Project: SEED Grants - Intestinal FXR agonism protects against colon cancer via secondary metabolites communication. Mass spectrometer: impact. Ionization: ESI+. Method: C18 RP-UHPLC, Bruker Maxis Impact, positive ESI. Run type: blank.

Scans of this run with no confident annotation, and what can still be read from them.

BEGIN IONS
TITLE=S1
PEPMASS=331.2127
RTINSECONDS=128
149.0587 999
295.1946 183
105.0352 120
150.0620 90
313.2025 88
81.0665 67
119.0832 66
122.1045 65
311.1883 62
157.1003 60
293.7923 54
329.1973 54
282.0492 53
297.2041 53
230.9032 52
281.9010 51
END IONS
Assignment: Candidate ion formulas, none certain: C18H27N4O2+, score 0.18.

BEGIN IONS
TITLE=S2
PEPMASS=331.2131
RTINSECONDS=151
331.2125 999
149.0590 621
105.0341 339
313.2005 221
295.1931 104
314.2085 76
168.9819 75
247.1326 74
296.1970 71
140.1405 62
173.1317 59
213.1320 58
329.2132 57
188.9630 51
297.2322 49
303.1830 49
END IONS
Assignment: Candidate ion formulas, none certain: C18H27N4O2+, score 0.28. Neutral losses: 2 H2O to 295.1931.

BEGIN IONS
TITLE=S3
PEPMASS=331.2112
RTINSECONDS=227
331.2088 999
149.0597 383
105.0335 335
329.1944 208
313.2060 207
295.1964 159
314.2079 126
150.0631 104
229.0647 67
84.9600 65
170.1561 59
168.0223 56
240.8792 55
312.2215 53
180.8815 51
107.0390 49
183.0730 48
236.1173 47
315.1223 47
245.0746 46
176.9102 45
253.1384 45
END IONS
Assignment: Candidate ion formulas, none certain: C17H31O6+, score 0.16.

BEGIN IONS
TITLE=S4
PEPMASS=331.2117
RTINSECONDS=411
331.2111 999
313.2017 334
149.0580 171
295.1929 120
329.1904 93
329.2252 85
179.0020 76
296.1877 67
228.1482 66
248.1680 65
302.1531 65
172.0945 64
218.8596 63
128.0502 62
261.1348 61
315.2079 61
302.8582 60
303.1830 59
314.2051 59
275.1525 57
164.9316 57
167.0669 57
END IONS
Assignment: Neutral losses: H2O to 313.2017.

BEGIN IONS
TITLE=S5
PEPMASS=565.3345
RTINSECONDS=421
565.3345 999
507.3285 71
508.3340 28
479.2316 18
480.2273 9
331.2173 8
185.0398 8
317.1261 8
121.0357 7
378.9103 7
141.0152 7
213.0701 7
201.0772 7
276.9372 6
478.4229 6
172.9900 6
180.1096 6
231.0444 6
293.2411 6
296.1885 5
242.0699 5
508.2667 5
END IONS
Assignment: [M+Na]+ of C29H50O9; a weak lead is CCCCCCCCCc1ccc(OCCOCCOCCOCCOCCOCCOCC(=O)O)cc1 or something close to it. This ion alone may not settle the call. Estimated probability 0.51.

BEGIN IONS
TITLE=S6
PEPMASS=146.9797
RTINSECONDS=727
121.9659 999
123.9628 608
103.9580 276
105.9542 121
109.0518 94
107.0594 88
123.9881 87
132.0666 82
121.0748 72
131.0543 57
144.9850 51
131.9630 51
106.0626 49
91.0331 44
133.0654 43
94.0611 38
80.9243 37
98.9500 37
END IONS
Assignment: Reads as inorganic or metal-containing ion. Estimated probability 0.80.
